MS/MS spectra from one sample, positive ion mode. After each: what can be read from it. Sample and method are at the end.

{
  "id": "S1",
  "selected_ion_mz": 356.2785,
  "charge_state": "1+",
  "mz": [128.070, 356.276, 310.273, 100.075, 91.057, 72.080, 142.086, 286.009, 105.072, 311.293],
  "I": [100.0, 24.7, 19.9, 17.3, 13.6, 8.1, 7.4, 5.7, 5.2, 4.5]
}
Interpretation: Tentatively 1-(3-dodecoxy-3-oxopropyl)pyrrolidine-2-carboxylic acid, CCCCCCCCCCCCOC(=O)CCN1CCCC1C(=O)O or a related isomer (C20H37NO4, [M+H]+). Likely class: Carboxylic acids and derivatives. Estimated probability 0.69. RT 12.7 min.
Candidates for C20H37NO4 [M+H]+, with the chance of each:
- 69% 1-(3-dodecoxy-3-oxopropyl)pyrrolidine-2-carboxylic acid, CCCCCCCCCCCCOC(=O)CCN1CCCC1C(=O)O
- 31% none of these
Peaks:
- 72.080 = C4H10N+
- 100.075 = C5H10NO+
- 128.070 = C6H10NO2+
- 142.086 = C7H12NO2+
- 310.273 = C19H36NO2+
- 356.276 = C20H38NO4+ precursor

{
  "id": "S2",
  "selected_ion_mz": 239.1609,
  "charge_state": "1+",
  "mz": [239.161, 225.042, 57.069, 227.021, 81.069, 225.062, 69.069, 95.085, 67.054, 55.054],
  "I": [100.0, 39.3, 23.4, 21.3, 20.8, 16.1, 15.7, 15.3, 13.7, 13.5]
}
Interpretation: Likely formula C12H24O3 ([M+Na]+, ion C12H24NaO3+). Estimated probability 0.85. RT 12.7 min.
Peaks:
- 55.054 = C4H7+
- 57.069 = C4H9+
- 67.054 = C5H7+
- 69.069 = C5H9+
- 81.069 = C6H9+
- 95.085 = C7H11+
- 239.161 = C12H24NaO3+ precursor

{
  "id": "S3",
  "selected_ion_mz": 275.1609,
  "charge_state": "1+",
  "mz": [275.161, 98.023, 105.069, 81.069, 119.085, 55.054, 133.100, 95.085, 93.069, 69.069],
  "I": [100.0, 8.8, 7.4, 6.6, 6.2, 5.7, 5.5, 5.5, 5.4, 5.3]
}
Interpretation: Tentative composition C15H24NaO3+. This scan alone may not settle the call. Estimated probability 0.72. RT 12.7 min.
Peaks:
- 55.054 = C4H7+
- 69.069 = C5H9+
- 81.069 = C6H9+
- 93.069 = C7H9+
- 95.085 = C7H11+
- 105.069 = C8H9+
- 119.085 = C9H11+
- 133.100 = C10H13+
- 275.161 = C15H24NaO3+ precursor

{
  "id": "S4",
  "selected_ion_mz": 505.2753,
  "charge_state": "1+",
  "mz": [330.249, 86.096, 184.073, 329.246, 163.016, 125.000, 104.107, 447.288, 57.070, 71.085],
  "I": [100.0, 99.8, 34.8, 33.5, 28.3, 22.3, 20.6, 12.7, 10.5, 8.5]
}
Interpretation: Low-mass fragments fit 86.096 C5H12N+, 71.085 C5H11+, 57.070 C4H9+. RT 12.7 min.

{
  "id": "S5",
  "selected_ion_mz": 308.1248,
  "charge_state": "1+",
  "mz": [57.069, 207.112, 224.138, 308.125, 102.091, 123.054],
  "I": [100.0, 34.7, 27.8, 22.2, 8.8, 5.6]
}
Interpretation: [M+Na]+ of C17H19NO3, probably Piperine, O=C(C=CC=Cc1ccc2c(c1)OCO2)N1CCCCC1. Estimated probability 0.80. RT 12.7 min.
Candidates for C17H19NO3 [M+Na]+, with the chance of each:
- 80% Piperine, O=C(C=CC=Cc1ccc2c(c1)OCO2)N1CCCCC1
- 20% none of these
Peaks:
- 57.069 = C4H9+
- 102.091 = C5H12NO+
- 308.125 = C17H19NNaO3+ precursor

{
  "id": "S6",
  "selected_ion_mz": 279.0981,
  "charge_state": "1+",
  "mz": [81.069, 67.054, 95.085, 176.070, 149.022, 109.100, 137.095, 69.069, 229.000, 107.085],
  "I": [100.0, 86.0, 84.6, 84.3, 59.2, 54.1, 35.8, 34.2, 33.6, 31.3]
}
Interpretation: Low-mass fragments fit 137.095 C9H13O+, 109.100 C8H13+, 107.085 C8H11+, 95.085 C7H11+, 81.069 C6H9+, 69.069 C5H9+, 67.054 C5H7+. Ranked ion formulas (unconfirmed): C11H20O6P+ 0.40. RT 12.7 min.

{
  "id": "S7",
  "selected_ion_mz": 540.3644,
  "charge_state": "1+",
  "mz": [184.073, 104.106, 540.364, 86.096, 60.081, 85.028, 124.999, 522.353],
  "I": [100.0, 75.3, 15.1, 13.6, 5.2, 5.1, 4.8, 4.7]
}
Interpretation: Likely formula C26H54NO8P ([M+H]+, ion C26H55NO8P+). Likely class: Glycerophospholipids. Estimated probability 0.94. RT 12.7 min.
Peaks:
- 60.081 = C3H10N+
- 85.028 = C4H5O2+
- 86.096 = C5H12N+
- 104.106 = C5H14NO+
- 124.999 = C2H6O4P+
- 184.073 = C5H15NO4P+
- 522.353 = C26H53NO7P+
- 540.364 = C26H55NO8P+ precursor

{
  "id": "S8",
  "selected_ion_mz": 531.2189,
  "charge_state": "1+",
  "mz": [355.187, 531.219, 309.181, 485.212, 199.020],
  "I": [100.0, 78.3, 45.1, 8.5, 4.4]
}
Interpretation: Likely formula C26H36O10 ([M+Na]+, ion C26H36NaO10+). Estimated probability 0.88. RT 12.7 min.
Peaks:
- 199.020 = C6H8NaO6+
- 309.181 = C19H26NaO2+
- 355.187 = C20H28NaO4+
- 485.212 = C25H34NaO8+
- 531.219 = C26H36NaO10+ precursor

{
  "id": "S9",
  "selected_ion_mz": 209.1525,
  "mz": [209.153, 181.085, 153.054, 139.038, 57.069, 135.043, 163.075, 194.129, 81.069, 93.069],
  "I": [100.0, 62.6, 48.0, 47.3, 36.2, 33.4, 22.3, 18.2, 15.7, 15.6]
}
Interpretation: Tentative composition C13H21O2+. Estimated probability 0.69. RT 12.7 min.
Peaks:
- 57.069 = C4H9+
- 81.069 = C6H9+
- 93.069 = C7H9+
- 194.129 = C12H18O2+•
- 209.153 = C13H21O2+ precursor

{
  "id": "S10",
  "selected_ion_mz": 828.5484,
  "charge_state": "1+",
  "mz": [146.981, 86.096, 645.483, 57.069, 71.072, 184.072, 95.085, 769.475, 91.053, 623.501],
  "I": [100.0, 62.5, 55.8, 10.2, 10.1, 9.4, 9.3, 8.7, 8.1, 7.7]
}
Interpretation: Likely formula C46H80NO8P ([M+Na]+, ion C46H80NNaO8P+). Likely class: Glycerophospholipids. Estimated probability 0.82. RT 12.7 min.
Peaks:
- 57.069 = C4H9+
- 86.096 = C5H12N+
- 91.053 = C7H7+
- 95.085 = C7H11+
- 146.981 = C2H5NaO4P+
- 769.475 = C43H71NaO8P+

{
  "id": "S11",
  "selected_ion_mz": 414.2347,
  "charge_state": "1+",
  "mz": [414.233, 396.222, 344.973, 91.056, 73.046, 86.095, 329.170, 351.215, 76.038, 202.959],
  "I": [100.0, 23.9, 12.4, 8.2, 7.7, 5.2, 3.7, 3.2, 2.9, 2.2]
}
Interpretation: Tentative composition C21H33N3NaO4+. Another ion of the same compound would help confirm this. Estimated probability 0.73. RT 12.7 min.
Peaks:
- 76.038 = C2H6NO2+
- 86.095 = C5H12N+
- 329.170 = C18H26NaO4+
- 396.222 = C21H31N3NaO3+
- 414.233 = C21H33N3NaO4+ precursor

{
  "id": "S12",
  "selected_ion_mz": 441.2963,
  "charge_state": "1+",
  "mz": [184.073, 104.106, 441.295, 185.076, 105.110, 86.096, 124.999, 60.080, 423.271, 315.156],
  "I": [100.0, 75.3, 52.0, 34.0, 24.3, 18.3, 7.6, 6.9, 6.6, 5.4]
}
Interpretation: Low-mass fragments fit 104.106 C5H14NO+, 86.096 C5H12N+, 60.080 C3H10N+. RT 12.7 min.

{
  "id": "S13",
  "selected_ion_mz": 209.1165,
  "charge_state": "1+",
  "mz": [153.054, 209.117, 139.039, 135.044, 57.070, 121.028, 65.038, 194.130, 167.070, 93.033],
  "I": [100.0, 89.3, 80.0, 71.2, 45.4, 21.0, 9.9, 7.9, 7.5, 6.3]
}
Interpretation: Likely formula C12H16O3 ([M+H]+, ion C12H17O3+). Estimated probability 0.86. RT 12.7 min.
Peaks:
- 57.070 = C4H9+
- 65.038 = C5H5+
- 93.033 = C6H5O+
- 121.028 = C7H5O2+
- 135.044 = C8H7O2+
- 139.039 = C7H7O3+
- 153.054 = C8H9O3+
- 167.070 = C9H11O3+
- 209.117 = C12H17O3+ precursor

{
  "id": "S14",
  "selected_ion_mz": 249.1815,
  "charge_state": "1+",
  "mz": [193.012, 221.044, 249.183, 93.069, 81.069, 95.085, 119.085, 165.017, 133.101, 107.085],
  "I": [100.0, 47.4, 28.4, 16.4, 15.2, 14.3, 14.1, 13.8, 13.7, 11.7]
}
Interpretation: Ion formula C14H26NaO2+; adduct and structure open. Another ion of the same compound would help confirm this. Much of the strong signal is not assigned to this ion. RT 12.7 min.

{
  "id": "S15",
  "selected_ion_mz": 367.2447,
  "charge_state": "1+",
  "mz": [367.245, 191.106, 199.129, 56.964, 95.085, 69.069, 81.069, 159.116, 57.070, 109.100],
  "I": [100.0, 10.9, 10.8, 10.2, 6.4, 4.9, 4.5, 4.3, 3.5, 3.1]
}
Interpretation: Low-mass fragments fit 159.116 C12H15+, 109.100 C8H13+, 95.085 C7H11+, 81.069 C6H9+, 69.069 C5H9+, 57.070 C4H9+. RT 12.7 min.

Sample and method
Source: Homo sapiens
Mass spectrometer: Orbitrap Fusion Lumos
Preparation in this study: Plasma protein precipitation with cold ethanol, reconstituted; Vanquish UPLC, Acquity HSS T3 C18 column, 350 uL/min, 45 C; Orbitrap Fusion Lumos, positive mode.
Sample metadata: method: C18 HSS T3, positive mode; extract: cold ethanol protein precipitation; group: suite 1 material C; material: plasma (NIST RM 8231 suite)
Title: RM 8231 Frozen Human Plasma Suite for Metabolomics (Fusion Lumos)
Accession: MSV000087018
